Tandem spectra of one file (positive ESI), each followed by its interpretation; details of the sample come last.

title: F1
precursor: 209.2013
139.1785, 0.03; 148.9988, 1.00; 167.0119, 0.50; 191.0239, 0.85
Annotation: Likely siloxane background ion. A better scan would help confirm this. Confidence 0.93. RT = 1561 s

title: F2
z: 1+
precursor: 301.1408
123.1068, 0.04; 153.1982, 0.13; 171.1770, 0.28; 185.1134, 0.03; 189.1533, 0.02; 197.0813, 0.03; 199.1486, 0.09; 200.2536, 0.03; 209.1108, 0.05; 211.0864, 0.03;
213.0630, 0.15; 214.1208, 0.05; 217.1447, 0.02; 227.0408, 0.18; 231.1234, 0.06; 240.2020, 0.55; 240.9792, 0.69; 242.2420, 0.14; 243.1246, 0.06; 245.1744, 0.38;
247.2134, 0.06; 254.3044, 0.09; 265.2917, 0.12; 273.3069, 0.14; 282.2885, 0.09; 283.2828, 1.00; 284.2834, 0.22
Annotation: Best ion formula, uncertain: C16H22NaO4+. A better scan would help confirm this. Much of the strong signal is not assigned to this ion. RT = 1547 s

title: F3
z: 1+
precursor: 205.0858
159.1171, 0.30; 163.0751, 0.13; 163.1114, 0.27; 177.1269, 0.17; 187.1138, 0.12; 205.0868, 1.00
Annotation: Best ion formula, uncertain: C12H13O3+. A better scan would help confirm this. RT = 1549 s

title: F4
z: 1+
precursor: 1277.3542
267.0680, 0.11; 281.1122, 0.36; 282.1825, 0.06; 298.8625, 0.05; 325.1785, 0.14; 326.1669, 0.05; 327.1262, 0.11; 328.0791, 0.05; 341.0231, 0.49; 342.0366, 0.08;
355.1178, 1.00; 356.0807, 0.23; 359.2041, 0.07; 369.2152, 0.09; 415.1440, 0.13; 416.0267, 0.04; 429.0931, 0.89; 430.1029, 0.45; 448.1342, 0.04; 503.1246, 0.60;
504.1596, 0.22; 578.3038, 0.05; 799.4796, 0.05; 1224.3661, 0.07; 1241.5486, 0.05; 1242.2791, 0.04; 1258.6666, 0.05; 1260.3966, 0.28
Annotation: Likely siloxane background ion. A better scan would help confirm this. Confidence 0.93. RT = 1584 s

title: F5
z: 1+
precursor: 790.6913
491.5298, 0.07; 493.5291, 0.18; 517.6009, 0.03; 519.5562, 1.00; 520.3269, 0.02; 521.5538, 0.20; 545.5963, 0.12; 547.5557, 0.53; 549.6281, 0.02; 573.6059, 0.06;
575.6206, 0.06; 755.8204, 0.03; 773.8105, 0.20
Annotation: Composition C49H92NO6+; not identified further. A better scan would help confirm this. RT = 1577 s

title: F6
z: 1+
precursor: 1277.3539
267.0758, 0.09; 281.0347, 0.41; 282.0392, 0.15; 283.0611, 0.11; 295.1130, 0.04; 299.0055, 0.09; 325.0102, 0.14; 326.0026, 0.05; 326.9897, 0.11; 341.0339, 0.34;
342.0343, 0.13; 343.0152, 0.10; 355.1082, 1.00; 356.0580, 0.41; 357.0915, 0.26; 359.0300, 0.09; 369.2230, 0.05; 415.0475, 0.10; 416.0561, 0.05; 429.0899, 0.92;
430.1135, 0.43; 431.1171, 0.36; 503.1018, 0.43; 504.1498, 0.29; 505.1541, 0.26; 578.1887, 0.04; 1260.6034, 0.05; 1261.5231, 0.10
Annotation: Likely siloxane background ion. A better scan would help confirm this. Confidence 0.93. RT = 1572 s

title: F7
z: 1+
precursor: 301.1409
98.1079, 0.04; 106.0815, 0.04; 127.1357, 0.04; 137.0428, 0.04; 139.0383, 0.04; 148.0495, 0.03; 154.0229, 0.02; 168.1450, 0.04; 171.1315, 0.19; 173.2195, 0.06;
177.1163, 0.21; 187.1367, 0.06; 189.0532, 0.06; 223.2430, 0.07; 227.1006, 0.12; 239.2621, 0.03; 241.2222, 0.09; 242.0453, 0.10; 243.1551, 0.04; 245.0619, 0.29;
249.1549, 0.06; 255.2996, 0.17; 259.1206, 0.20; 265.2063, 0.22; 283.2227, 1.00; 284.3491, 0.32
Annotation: Composition C16H22NaO4+; not identified further. This ion alone may not settle the call. Much of the strong signal is not assigned to this ion. RT = 1569 s

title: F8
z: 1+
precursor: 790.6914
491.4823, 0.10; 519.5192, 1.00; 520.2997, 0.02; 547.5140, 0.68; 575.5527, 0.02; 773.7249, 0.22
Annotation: Composition C49H92NO6+; not identified further. A better scan would help confirm this. RT = 1567 s

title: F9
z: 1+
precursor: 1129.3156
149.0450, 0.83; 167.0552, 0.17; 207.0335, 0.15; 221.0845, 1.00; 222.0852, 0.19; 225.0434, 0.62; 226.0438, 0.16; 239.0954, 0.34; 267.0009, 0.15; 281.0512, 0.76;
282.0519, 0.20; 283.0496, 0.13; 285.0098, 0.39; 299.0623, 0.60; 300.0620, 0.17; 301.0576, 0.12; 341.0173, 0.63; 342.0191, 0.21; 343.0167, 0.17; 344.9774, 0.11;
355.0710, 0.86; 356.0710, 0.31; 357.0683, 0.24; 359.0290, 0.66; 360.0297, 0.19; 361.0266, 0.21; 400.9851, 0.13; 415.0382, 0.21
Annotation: By mass alone: 149.0450 C5H9O5+. RT = 1542 s

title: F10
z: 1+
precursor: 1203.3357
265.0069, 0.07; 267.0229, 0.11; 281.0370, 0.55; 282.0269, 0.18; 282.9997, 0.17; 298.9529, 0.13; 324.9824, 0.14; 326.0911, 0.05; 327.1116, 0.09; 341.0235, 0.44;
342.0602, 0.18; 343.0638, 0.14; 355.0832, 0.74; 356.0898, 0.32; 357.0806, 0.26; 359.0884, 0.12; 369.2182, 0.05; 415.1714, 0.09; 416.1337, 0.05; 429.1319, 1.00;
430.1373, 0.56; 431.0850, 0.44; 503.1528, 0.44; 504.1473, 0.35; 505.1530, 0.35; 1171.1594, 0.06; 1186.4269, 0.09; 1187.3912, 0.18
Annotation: Likely siloxane background ion. A better scan would help confirm this. Confidence 0.93. RT = 1553 s

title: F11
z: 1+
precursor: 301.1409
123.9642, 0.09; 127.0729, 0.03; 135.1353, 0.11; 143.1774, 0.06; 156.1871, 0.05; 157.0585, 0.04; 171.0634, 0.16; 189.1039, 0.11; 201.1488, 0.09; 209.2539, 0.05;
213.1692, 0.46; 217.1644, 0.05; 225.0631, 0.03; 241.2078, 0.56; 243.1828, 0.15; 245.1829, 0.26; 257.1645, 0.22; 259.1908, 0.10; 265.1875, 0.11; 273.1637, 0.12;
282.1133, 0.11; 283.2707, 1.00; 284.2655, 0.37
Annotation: Best ion formula, uncertain: C16H22NaO4+. A better scan would help confirm this. Much of the strong signal is not assigned to this ion. RT = 1538 s

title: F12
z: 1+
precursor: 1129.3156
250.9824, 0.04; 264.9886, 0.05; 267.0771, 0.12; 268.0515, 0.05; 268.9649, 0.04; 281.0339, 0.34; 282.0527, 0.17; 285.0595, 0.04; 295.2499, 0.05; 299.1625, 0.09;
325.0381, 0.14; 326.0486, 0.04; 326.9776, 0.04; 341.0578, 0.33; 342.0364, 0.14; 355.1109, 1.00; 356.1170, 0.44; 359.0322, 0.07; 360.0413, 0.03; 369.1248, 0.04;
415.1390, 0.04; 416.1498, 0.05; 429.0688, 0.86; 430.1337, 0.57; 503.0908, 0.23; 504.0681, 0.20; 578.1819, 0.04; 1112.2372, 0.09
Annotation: Likely siloxane background ion. A better scan would help confirm this. Confidence 0.93. RT = 1542 s

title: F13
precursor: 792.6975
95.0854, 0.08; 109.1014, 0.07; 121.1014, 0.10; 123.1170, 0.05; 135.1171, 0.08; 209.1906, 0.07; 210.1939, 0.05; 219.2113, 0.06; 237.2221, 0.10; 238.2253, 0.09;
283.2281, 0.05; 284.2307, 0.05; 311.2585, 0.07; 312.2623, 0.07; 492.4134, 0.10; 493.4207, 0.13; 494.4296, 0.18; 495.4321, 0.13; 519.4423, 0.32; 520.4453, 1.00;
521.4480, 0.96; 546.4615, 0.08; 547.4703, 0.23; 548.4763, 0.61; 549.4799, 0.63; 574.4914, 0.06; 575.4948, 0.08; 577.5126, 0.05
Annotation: Best ion formula, uncertain: C49H92NO6+. The selected precursor is its M+2 isotope peak. RT = 1572 s

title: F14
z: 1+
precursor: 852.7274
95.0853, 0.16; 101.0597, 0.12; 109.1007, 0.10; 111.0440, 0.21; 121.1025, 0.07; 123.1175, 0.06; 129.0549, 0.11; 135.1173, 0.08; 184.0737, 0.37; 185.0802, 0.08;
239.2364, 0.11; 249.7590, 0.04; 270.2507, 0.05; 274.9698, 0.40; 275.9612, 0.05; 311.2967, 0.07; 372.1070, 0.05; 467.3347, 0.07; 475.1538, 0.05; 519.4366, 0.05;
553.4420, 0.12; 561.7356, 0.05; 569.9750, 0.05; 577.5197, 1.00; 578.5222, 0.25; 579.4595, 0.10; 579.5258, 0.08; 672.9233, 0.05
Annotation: By mass alone: 135.1173 C10H15+, 129.0549 C6H9O3+, 123.1175 C9H15+, 111.0440 C6H7O2+, 109.1007 C8H13+, 101.0597 C5H9O2+, 95.0853 C7H11+. RT = 1551 s

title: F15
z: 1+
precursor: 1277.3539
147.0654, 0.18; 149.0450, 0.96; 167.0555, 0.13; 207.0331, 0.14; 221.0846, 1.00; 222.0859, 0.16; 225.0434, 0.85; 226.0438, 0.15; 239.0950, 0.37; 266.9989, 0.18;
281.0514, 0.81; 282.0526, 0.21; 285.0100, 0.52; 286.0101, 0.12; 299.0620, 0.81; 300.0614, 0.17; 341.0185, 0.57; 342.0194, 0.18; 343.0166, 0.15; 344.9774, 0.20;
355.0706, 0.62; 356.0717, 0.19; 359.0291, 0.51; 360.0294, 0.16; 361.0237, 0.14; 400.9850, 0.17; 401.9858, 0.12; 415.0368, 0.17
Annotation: By mass alone: 149.0450 C5H9O5+, 147.0654 C6H11O4+. RT = 1571 s

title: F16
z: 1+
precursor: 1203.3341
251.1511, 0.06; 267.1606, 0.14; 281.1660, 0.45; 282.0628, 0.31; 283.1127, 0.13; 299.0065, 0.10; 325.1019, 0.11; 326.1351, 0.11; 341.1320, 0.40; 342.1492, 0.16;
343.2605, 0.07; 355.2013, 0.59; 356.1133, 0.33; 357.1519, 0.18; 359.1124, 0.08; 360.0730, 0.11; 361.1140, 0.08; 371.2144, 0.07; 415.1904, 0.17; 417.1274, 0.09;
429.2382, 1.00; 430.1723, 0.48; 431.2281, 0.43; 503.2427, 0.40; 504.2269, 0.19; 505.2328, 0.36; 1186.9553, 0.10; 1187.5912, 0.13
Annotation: Likely siloxane background ion. A better scan would help confirm this. Confidence 0.93. RT = 1563 s

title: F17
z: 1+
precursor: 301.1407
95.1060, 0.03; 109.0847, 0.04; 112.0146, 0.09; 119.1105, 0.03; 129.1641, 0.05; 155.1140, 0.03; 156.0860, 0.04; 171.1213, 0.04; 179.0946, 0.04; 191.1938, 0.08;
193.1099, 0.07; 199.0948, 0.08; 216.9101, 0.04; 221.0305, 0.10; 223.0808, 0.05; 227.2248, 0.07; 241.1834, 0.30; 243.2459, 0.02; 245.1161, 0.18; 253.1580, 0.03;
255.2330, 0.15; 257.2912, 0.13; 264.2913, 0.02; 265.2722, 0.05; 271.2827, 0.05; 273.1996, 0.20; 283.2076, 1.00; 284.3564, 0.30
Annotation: Best ion formula, uncertain: C16H22NaO4+. A better scan would help confirm this. Much of the strong signal is not assigned to this ion. RT = 1579 s

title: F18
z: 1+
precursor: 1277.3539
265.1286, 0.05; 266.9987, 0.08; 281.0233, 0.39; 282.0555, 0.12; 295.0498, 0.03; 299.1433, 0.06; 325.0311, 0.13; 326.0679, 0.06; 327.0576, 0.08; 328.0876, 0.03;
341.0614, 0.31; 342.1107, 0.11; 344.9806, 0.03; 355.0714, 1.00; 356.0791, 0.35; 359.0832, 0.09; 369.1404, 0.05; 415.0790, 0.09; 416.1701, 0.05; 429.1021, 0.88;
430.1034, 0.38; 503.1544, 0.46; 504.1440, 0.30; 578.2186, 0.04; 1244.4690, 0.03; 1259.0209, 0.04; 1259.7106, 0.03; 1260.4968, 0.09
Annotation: Likely siloxane background ion. A better scan would help confirm this. Confidence 0.93. RT = 1573 s

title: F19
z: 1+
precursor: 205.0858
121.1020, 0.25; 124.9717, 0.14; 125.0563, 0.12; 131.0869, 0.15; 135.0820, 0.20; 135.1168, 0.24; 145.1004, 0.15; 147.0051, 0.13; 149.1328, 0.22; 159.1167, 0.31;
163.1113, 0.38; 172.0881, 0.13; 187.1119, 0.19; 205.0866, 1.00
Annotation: Best ion formula, uncertain: C12H13O3+. A better scan would help confirm this. RT = 1572 s

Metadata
Organism or sample type: Homo sapiens
Acquired on: LTQ Orbitrap Velos
Time: 48 h
Treatment: mock infection (no virus)
Extract: chloroform/methanol lipid phase (MPLEx)
Material: hepatocarcinoma cell line cells
Method: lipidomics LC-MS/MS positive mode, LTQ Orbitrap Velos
Study: Hepatocarcinoma cell line Lipidome response to Ebola (GNPS)
MassIVE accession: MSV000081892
